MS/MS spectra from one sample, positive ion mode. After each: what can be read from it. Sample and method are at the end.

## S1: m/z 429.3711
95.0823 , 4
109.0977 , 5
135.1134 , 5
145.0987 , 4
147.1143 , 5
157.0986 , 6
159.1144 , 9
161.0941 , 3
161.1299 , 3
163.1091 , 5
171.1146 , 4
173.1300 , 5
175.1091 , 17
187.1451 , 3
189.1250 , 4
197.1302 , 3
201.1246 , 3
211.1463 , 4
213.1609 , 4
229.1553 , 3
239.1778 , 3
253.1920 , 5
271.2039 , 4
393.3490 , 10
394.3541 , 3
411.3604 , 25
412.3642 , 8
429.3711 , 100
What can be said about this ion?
Ion formula C29H49O2+; adduct and structure open. A better scan would help confirm this. Retention time: 515 s.

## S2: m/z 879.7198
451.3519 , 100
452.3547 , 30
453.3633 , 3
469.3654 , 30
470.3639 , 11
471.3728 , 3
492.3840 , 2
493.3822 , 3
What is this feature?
Tentative composition C58H96NaO4+. Likely class: Steroids and steroid derivatives. Retention time: 517 s.
Peak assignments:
  m/z 451.3519 C29H48NaO2+

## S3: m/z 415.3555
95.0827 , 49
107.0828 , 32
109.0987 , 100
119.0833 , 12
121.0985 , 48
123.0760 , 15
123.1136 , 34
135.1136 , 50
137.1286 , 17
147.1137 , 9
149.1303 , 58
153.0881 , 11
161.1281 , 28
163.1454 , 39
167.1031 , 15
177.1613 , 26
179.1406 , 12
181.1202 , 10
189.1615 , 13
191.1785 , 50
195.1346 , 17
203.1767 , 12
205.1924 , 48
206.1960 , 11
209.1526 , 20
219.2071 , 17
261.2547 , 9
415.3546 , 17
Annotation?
No formula scored well. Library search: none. Retention time: 518 s.

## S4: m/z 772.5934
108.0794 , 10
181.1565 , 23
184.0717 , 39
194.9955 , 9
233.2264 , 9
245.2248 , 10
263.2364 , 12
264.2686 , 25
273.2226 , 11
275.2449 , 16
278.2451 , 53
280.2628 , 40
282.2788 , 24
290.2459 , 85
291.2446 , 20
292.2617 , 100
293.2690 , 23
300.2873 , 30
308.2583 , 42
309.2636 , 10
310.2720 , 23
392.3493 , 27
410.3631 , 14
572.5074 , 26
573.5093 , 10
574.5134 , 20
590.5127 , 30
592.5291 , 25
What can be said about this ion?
Losses from the precursor: C6H12O6 to 592.5291. No formula scored well. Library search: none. Retention time: 519 s.

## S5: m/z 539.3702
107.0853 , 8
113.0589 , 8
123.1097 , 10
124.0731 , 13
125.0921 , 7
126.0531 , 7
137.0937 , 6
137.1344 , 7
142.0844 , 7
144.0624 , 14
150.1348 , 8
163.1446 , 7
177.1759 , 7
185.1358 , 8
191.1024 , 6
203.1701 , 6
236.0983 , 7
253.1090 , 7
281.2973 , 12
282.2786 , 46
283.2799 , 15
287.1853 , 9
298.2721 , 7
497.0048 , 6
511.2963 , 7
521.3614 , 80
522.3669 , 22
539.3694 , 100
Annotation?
Tentative composition C32H52NaO5+. Retention time: 521 s.

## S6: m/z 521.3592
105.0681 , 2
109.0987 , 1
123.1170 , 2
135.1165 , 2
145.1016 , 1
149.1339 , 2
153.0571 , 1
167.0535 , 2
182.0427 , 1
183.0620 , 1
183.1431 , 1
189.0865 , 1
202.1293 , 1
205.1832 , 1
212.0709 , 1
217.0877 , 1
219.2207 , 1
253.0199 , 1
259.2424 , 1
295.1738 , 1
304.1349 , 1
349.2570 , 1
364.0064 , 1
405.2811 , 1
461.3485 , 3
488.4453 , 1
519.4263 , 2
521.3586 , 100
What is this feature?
Ion formula C32H50NaO4+; adduct and structure open. A better scan would help confirm this. Retention time: 521 s.

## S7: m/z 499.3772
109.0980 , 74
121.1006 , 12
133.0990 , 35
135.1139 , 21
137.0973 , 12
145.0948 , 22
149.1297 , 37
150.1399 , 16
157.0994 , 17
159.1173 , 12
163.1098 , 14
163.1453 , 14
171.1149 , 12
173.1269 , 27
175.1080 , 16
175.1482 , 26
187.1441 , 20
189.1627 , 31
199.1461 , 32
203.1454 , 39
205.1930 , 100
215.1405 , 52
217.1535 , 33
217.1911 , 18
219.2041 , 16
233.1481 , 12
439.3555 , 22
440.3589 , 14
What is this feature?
Ion formula C32H51O4+; adduct and structure open. A better scan would help confirm this. Much of the strong signal is not assigned to this ion. Retention time: 521 s.

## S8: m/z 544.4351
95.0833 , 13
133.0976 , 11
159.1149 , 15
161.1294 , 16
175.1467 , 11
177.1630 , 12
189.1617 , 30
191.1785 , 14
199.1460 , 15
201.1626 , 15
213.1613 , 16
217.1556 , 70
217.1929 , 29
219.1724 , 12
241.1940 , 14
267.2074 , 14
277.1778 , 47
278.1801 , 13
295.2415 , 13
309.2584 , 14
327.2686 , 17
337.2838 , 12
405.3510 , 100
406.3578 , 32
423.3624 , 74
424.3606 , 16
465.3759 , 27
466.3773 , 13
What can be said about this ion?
Tentative composition C34H58NO4+. A better scan would help confirm this. Much of the strong signal is not assigned to this ion. Retention time: 522 s.

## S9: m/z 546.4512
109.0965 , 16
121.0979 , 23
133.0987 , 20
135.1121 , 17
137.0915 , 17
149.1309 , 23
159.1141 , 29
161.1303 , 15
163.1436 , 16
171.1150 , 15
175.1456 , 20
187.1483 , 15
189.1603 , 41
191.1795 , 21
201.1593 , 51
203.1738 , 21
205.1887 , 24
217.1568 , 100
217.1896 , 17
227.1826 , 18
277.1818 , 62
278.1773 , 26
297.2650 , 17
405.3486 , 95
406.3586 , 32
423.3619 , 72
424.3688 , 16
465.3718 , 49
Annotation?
Tentative composition C34H60NO4+. A better scan would help confirm this. Much of the strong signal is not assigned to this ion. Retention time: 524 s.

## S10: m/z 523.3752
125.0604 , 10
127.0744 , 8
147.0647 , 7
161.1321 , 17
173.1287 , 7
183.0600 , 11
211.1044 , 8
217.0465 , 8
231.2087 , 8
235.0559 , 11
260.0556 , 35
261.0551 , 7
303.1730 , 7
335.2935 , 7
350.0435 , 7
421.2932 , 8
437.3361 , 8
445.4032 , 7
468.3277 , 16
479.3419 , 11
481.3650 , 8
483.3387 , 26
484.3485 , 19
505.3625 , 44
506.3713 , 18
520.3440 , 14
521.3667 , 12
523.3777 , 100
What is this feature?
Tentative composition C32H52NaO4+. Retention time: 524 s.

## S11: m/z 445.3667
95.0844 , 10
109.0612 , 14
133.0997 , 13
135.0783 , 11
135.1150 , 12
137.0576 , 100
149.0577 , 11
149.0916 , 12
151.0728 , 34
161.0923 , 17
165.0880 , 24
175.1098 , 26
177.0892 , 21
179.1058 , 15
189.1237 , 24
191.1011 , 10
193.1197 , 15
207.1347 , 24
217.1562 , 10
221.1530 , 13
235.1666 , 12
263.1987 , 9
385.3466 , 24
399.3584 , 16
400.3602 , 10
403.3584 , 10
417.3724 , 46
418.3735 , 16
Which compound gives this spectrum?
Ion formula C29H49O3+; adduct and structure open. A better scan would help confirm this. Much of the strong signal is not assigned to this ion. Retention time: 525 s.

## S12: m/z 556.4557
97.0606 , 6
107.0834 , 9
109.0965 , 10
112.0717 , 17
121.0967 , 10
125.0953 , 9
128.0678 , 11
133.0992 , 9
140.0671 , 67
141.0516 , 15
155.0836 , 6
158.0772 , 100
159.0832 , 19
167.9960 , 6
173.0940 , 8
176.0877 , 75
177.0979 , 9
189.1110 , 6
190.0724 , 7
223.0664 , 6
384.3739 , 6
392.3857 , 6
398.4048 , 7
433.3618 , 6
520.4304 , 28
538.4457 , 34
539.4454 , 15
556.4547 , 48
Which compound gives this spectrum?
Losses from the precursor: H2O to 538.4457. By mass alone: 121.0967 C4H13N2O2+. No formula scored well. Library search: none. Retention time: 526 s.

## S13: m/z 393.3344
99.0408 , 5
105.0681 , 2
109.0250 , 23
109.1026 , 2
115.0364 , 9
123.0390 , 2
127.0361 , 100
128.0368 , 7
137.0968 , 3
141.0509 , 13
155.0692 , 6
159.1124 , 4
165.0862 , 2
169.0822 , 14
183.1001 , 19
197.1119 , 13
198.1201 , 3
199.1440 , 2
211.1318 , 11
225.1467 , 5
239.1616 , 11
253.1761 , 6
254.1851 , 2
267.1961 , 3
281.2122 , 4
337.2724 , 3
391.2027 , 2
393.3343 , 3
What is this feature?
Tentative composition C25H45O3+. A better scan would help confirm this. Much of the strong signal is not assigned to this ion. Retention time: 527 s.

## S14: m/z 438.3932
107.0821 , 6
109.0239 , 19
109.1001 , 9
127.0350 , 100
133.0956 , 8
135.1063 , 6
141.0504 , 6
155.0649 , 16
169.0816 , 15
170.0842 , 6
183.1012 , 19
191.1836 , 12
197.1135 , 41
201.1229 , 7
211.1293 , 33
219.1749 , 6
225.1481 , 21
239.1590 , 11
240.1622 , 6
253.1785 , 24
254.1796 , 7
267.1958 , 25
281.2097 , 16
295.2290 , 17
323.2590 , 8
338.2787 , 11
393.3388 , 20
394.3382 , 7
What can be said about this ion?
Tentative composition C27H52NO3+. A better scan would help confirm this. Much of the strong signal is not assigned to this ion. Retention time: 528 s.

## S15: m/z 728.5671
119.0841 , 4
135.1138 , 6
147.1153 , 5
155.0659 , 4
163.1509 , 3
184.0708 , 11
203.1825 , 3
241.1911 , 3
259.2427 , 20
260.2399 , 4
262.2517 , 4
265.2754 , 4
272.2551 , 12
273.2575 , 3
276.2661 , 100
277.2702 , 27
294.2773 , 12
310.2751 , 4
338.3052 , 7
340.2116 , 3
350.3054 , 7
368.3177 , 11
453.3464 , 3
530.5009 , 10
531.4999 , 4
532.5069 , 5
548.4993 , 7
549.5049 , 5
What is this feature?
Ion formula C41H78NO9+; adduct and structure open. A better scan would help confirm this. Retention time: 529 s.

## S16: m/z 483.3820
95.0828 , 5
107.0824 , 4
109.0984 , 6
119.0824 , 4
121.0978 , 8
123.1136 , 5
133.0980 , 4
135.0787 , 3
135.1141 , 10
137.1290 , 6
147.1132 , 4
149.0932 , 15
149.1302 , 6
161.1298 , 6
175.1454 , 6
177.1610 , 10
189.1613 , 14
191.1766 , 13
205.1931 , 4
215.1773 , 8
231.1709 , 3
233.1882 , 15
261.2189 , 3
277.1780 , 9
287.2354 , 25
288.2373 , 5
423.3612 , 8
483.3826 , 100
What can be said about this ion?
Ion formula C32H51O3+; adduct and structure open. A better scan would help confirm this. Retention time: 530 s.

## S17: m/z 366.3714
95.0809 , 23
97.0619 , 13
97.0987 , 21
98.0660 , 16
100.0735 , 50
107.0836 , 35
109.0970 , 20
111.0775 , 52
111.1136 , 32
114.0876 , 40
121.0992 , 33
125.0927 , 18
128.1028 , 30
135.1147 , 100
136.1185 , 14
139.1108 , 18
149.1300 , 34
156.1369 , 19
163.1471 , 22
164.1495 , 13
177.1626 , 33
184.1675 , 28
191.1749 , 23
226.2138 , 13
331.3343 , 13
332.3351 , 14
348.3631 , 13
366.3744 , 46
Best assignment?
Losses from the precursor: H2O + NH3 to 331.3343. By mass alone: 163.1471 C12H19+. No formula scored well. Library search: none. Retention time: 535 s.

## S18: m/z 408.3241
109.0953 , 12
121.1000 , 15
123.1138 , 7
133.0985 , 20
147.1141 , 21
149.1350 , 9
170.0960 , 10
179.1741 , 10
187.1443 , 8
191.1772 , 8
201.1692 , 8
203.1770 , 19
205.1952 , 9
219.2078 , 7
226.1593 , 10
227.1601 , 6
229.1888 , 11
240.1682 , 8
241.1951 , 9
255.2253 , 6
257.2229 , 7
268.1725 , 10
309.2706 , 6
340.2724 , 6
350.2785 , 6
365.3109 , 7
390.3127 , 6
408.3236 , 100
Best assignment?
Tentative composition C28H42NO+. A better scan would help confirm this. Retention time: 536 s.

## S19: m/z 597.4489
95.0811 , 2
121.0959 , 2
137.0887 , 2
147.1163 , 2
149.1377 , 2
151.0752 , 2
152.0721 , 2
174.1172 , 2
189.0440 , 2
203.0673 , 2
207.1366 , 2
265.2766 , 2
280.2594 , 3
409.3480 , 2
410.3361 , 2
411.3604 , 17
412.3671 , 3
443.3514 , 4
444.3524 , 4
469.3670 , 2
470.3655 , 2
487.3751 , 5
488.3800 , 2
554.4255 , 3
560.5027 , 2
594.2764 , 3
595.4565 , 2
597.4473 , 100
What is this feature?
By mass alone: 147.1163 C11H15+. No formula scored well. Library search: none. Retention time: 537 s.

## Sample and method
Species: Atta texana
Acquired on: maXis
Setting: fungus garden layer B
Method: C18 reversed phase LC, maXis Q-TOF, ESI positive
Material: fungus garden
Extract: dichloromethane-methanol (2:1)
Study: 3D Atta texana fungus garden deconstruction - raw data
